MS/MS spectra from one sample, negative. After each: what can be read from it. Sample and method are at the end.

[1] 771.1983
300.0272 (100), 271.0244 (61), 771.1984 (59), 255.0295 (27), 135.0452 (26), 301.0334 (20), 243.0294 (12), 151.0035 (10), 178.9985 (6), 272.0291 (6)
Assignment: Fragment formulas: 243.0294 C13H7O5-, 135.0452 C8H7O2-. [M-H]- of C33H40O21; a weak lead is CC1OC(OCC2OC(Oc3c(-c4ccc(O)c(O)c4)oc4cc(O)cc(O)c4c3=O)C(O)C(O)C2OC2OC(CO)C(O)C(O)C2O)C(O)C(O)C1O or something close to it. Class: Flavonoids. (p = 0.53). CE 27.5.
Possible structures for C33H40O21 [M-H]- (probability): quercetin-3-O-glc-1-3-rham-1-6-glucoside, CC1OC(OCC2OC(Oc3c(-c4ccc(O)c(O)c4)oc4cc(O)cc(O)c4c3=O)C(O)C(O)C2O)C(O)C(OC2OC(CO)C(O)C(O)C2O)C1O (19%); Peruvianoside III, CC1OC(OCC2OC(Oc3c(-c4ccc(O)c(O)c4)oc4cc(O)cc(O)c4c3=O)C(OC3OC(CO)C(O)C(O)C3O)C(O)C2O)C(O)C(O)C1O (17%); Quercetin 3-(2G-rhamnosylgentiobioside), CC1OC(OC2C(Oc3c(-c4ccc(O)c(O)c4)oc4cc(O)cc(O)c4c3=O)OC(COC3OC(CO)C(O)C(O)C3O)C(O)C2O)C(O)C(O)C1O (7%); CC1OC(OCC2OC(Oc3c(-c4ccc(O)c(O)c4)oc4cc(O)cc(O)c4c3=O)C(O)C(O)C2OC2OC(CO)C(O)C(O)C2O)C(O)C(O)C1O (3%); other (54%)

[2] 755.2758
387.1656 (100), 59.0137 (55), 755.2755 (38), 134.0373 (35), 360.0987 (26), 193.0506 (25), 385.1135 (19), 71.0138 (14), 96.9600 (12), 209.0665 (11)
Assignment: Peaks explained: 387.1656 C18H27O9-, 193.0506 C10H9O4-, 59.0137 C2H3O2-. Ion C35H47O18-, likely [M-H]- of C35H48O18; structure open. (p = 0.78). CE 27.5.

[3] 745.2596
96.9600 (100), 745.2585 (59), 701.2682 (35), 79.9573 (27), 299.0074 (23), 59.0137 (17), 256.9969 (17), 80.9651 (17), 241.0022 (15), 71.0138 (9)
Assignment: Small ions: 71.0138 C3H3O2-, 59.0137 C2H3O2-. CE 27.5.

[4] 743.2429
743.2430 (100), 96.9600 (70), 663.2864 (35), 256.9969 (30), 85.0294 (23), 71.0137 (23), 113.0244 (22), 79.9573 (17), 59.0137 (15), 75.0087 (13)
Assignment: Precursor loses SO3 to 663.2864. Small ions: 113.0244 C5H5O3-, 85.0294 C4H5O2-, 75.0087 C2H3O3-, 71.0137 C3H3O2-, 59.0137 C2H3O2-. CE 27.5.

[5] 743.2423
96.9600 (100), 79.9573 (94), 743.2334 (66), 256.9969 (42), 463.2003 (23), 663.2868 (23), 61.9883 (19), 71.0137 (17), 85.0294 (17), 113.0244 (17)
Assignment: Precursor loses SO3 to 663.2868. Small ions: 113.0244 C5H5O3-, 85.0294 C4H5O2-, 71.0137 C3H3O2-. CE 27.5.

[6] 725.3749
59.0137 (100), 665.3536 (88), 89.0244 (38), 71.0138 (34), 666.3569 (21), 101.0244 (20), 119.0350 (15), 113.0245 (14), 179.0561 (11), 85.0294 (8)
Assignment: Precursor loses C2H4O2 to 665.3536. Peaks explained: 665.3536 C35H53O12-, 119.0350 C4H7O4-, 101.0244 C4H5O3-, 89.0244 C3H5O3-, 71.0138 C3H3O2-, 59.0137 C2H3O2-. Tentative composition C37H57O14-. (p = 0.73). CE 27.5.

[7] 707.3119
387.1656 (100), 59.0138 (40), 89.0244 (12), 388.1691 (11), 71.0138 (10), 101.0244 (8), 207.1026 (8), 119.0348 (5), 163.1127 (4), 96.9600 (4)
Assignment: Small ions: 101.0244 C4H5O3-, 89.0244 C3H5O3-, 71.0138 C3H3O2-, 59.0138 C2H3O2-. CE 27.5.

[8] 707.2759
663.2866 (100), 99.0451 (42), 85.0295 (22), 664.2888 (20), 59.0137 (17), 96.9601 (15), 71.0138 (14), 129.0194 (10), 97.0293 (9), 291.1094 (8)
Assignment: Precursor loses CO2 to 663.2866. Small ions: 129.0194 C5H5O4-, 99.0451 C5H7O2-, 97.0293 C5H5O2-, 85.0295 C4H5O2-, 71.0138 C3H3O2-, 59.0137 C2H3O2-. Formula candidates: C36H43N4O9S-, score 0.09. CE 27.5.

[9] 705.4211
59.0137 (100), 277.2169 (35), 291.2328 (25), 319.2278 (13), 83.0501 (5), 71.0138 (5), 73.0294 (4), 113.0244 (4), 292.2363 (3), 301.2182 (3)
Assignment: Small ions: 83.0501 C5H7O-, 59.0137 C2H3O2-. CE 27.5.

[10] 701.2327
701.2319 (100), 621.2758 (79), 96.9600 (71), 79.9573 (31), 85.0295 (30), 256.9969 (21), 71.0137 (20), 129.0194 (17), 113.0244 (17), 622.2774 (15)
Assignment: Precursor loses SO3 to 621.2758. Small ions: 129.0194 C5H5O4-, 113.0244 C5H5O3-, 85.0295 C4H5O2-, 71.0137 C3H3O2-. Formula candidates: C33H41N4O9S2-, score 0.10. CE 27.5.

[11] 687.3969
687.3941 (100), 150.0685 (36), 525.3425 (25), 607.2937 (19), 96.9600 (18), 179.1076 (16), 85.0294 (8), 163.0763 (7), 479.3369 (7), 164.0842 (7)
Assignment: Small ions: 85.0294 C4H5O2-. CE 27.5.

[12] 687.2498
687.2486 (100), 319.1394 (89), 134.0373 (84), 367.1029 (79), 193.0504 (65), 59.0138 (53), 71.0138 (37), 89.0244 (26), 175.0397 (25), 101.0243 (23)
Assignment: Assigned ions: 193.0504 C10H9O4-, 175.0397 C10H7O3-, 101.0243 C4H5O3-, 89.0244 C3H5O3-, 71.0138 C3H3O2-, 59.0138 C2H3O2-. The ion is C31H43O17-. (p = 0.94). CE 27.5.

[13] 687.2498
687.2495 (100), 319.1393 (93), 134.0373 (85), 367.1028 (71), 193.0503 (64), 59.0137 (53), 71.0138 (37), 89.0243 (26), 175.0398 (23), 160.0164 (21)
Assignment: Assigned ions: 193.0503 C10H9O4-, 71.0138 C3H3O2-, 59.0137 C2H3O2-. The ion is C31H43O17-. (p = 0.94). CE 27.5.

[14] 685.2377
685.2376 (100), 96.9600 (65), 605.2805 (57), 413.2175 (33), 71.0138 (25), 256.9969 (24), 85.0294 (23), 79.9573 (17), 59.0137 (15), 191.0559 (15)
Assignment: Precursor loses SO3 to 605.2805. Small ions: 85.0294 C4H5O2-, 71.0138 C3H3O2-, 59.0137 C2H3O2-. Formula candidates: C33H41N4O8S2-, score 0.08. CE 27.5.

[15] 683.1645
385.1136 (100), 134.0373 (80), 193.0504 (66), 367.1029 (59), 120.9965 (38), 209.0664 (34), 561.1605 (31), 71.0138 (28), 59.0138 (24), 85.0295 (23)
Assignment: Tentative composition C30H35O16S-. (p = 0.53). CE 27.5.

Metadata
Source given for the study: Bassia scoparia
Acquired on: Q Exactive
Project: Reference metabolome of Bassia scoparia, several tissues, redundant spectra removed
